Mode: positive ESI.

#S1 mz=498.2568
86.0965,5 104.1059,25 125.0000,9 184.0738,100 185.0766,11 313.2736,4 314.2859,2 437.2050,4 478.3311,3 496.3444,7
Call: Small ions: 104.1059 C5H14NO+, 86.0965 C5H12N+. Possible markers: 104.1059 (choline). Elutes at 6.2 min.

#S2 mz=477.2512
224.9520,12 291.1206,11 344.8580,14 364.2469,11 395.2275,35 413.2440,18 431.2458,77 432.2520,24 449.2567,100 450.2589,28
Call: Tentative composition C27H33N4O4+. This scan alone may not settle the call. Elutes at 5.1 min.
Peaks:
  291.1206 C14H17N3O4+•
  431.2458 C26H31N4O2+ (loss of CH2O2)
  449.2567 C26H33N4O3+ (loss of CO)

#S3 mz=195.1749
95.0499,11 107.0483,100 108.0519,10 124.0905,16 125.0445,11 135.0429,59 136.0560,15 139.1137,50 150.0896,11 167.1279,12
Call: Composition C13H23O+; not identified further. This scan alone may not settle the call. Much of the strong signal is not assigned to this ion. Elutes at 6.2 min.

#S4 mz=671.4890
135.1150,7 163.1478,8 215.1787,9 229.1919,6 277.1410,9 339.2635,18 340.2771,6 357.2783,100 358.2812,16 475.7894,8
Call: Tentative composition C41H67O7+. This scan alone may not settle the call. Elutes at 6.0 min.
Structure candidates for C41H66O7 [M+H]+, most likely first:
  CC(CCC(=O)O)C1CCC2C3CCC4CC(OC5OC6OC(C)(C)C7CCC8C(C)CCC(C5C)C68O7)CCC4(C)C3CC(O)C12C, p=11%
  something else, p=89%
Peaks:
  163.1478 C12H19+
  215.1787 C16H23+
  357.2783 C24H37O2+

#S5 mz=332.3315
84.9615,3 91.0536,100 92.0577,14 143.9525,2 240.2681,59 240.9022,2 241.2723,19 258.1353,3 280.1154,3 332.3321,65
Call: [M]+ of C23H42N; a weak lead is Benzyl-dimethyl-tetradecylammonium, CCCCCCCCCCCCCC[N+](C)(C)Cc1ccccc1 or something close to it. This scan alone may not settle the call. Elutes at 6.2 min.
Structure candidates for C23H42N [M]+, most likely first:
  Benzyl-dimethyl-tetradecylammonium, CCCCCCCCCCCCCC[N+](C)(C)Cc1ccccc1, p=59%
  benzyl-ethyl-methyl-tridecylazanium, CCCCCCCCCCCCC[N+](C)(CC)Cc1ccccc1, p=4%
  something else, p=37%
Peaks:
  91.0536 C7H7+
  240.2681 C16H34N+ (loss of C7H8)
  332.3321 precursor

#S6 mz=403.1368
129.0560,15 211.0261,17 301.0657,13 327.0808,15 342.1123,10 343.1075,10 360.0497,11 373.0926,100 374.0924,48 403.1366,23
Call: [M+H]+ of C21H22O8; a weak lead is Nobiletin, COc1ccc(-c2cc(=O)c3c(OC)c(OC)c(OC)c(OC)c3o2)cc1OC or something close to it. Elutes at 5.0 min.

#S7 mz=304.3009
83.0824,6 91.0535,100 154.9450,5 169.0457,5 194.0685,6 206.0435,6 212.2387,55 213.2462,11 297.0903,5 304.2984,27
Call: Tentative composition C21H38N+. Elutes at 5.6 min.
Peaks:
  91.0535 C7H7+
  304.2984 precursor

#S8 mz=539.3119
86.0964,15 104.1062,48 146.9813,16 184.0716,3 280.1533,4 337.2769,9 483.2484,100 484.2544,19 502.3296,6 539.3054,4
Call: Losses from the precursor: C4H8 to 483.2484. Small ions: 104.1062 C5H14NO+, 86.0964 C5H12N+. Possible markers: 104.1062 (choline). Elutes at 6.1 min.

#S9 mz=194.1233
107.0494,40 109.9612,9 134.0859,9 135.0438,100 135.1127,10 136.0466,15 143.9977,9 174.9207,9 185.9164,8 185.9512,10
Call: Unassigned. Elutes at 5.5 min.

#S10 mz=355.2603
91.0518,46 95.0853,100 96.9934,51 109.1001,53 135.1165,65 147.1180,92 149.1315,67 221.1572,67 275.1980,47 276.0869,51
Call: Small ions: 149.1315 C11H17+, 135.1165 C10H15+, 109.1001 C8H13+, 95.0853 C7H11+. Elutes at 6.3 min.

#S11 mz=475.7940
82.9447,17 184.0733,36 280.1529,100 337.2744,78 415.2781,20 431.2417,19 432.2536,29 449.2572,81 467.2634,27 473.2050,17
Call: Unassigned. Elutes at 6.1 min.

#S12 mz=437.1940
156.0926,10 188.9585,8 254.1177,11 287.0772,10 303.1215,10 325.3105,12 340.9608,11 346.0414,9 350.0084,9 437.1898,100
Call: Tentative composition C24H30NaO6+. This scan alone may not settle the call. Elutes at 5.5 min.

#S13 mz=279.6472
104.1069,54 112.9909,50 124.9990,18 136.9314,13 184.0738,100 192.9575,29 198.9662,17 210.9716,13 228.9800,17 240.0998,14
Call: Not annotated. Elutes at 6.0 min.

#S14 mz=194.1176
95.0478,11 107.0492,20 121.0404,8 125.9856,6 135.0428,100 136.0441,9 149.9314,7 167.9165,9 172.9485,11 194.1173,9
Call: Composition C11H16NO2+; not identified further. Elutes at 5.6 min.

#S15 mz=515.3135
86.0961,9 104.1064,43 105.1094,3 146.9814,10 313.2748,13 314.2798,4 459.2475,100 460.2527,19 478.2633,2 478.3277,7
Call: Small ions: 104.1064 C5H14NO+, 86.0961 C5H12N+. Possible markers: 104.1064 (choline). Elutes at 6.2 min.

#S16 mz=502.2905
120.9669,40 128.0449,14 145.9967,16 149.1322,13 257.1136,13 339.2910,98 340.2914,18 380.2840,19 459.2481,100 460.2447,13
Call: Probably LPE 18:1, C23H46NO7P, as [M+Na]+. Elutes at 6.3 min.
Peaks:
  145.9967 C2H6NNaO3P+
  149.1322 C11H17+
  339.2910 C21H39O3+
  459.2481 C21H41NaO7P+ (loss of C2H5N)
  460.2447 C20H40NNaO7P+ (loss of C3H6)

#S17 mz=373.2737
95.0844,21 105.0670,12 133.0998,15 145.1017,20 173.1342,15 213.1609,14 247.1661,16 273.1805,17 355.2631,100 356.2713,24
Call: Composition C24H37O3+; not identified further. Elutes at 5.5 min.

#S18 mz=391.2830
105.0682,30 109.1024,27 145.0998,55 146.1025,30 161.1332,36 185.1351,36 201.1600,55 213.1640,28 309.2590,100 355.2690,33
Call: Composition C24H39O4+; not identified further. Much of the strong signal is not assigned to this ion. Elutes at 5.5 min.

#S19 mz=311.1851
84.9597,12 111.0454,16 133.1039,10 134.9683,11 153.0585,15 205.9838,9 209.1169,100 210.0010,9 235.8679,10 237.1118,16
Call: Tentative composition C17H27O5+. Elutes at 5.2 min.
Structure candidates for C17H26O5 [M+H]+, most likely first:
  COCCCOc1cc(CC(C(=O)O)C(C)C)ccc1OC, p=12%
  Portentol, CC1OC2(C(C)C(O)C1C)C(C)C1OC(=O)C2(C)C(=O)C1C, p=8%
  something else, p=80%
Peaks:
  209.1169 C12H17O3+
  237.1118 C13H17O4+ (loss of C4H10O)

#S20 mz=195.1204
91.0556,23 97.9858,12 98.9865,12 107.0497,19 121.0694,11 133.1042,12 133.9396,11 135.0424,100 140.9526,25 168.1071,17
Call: Tentative composition C11H16NO2+. The selected precursor is its M+1 isotope peak. Elutes at 5.4 min.

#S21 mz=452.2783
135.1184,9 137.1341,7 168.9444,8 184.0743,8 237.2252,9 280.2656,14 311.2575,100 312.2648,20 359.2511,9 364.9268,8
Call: Tentative composition C21H43NO7P+. Elutes at 5.8 min.
Peaks:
  184.0743 C12H10NO+
  311.2575 C19H35O3+

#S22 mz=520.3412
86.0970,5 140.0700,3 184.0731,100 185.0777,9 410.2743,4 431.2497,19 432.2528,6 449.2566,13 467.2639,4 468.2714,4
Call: Tentatively the lipid LPC 18:2 (C26H50NO7P, [M+H]+). Elutes at 5.9 min.
Peaks:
  86.0970 C5H12N+
  184.0731 C5H15NO4P+

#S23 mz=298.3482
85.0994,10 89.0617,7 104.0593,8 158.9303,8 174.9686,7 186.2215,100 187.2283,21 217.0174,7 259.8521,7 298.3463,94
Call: Composition C20H44N+; not identified further. This scan alone may not settle the call. Elutes at 5.8 min.
Peaks:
  186.2215 C12H28N+
  298.3463 precursor

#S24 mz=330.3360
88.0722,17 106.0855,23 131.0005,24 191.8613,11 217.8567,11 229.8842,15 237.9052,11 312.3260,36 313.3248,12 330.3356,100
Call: Tentative composition C20H44NO2+. Elutes at 5.8 min.

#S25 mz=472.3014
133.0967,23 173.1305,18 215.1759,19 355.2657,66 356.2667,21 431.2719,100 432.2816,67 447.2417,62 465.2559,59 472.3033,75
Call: Tentative composition C26H43NNaO5+. This scan alone may not settle the call. Much of the strong signal is not assigned to this ion. Elutes at 5.0 min.

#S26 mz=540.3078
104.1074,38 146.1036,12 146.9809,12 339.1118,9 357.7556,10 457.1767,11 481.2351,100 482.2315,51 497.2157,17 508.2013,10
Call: Tentative composition C26H48NNaO7P+. This ion alone may not settle the call. Elutes at 5.7 min.

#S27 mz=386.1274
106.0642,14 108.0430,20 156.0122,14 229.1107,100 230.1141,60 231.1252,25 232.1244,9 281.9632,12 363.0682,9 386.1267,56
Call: C18H20N5O3S+; most likely C18H19N5O3S as [M+H]+. No structure assigned. Elutes at 5.1 min.

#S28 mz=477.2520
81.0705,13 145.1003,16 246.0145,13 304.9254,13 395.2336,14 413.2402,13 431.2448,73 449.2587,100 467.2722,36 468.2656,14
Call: Losses from the precursor: CH2O2 to 431.2448. Small ions: 145.1003 C11H13+, 81.0705 C6H9+. Elutes at 5.8 min.

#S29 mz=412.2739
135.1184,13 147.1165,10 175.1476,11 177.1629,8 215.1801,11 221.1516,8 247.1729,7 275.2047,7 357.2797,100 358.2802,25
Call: Small ions: 147.1165 C11H15+. Elutes at 6.0 min.

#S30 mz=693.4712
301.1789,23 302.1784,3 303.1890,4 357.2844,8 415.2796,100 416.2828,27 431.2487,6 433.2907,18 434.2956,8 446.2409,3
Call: Tentative composition C41H66NaO7+. This ion alone may not settle the call. Elutes at 6.0 min.
Peaks:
  301.1789 C19H25O3+
  415.2796 C24H40NaO4+
  433.2907 C24H42NaO5+

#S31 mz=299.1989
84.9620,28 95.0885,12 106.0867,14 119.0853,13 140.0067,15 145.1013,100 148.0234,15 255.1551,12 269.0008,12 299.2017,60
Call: Small ions: 145.1013 C11H13+, 119.0853 C9H11+, 106.0867 C4H12NO2+. Elutes at 5.2 min.

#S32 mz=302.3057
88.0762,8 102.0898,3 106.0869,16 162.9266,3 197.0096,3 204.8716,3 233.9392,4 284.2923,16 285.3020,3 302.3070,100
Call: Composition C18H40NO2+; not identified further. Elutes at 5.1 min.

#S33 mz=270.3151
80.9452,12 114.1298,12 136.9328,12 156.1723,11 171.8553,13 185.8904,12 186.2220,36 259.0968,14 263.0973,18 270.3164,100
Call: Composition C18H40N+; not identified further. Elutes at 6.2 min.

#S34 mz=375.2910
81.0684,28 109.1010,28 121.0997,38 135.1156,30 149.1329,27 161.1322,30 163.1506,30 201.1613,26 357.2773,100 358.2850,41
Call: Composition C24H39O3+; not identified further. Elutes at 5.8 min.

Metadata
Source given for the study: multiple bacteria species
Mass spectrometer: maXis
Sample: extract: methanol; medium: fecal culture medium with bile salts; strain: Acidaminococcus sp. D21; material: bacterial culture; method: polar C18 reverse phase, positive ESI, maXis Q-ToF; time: 72 h anaerobic incubation
Data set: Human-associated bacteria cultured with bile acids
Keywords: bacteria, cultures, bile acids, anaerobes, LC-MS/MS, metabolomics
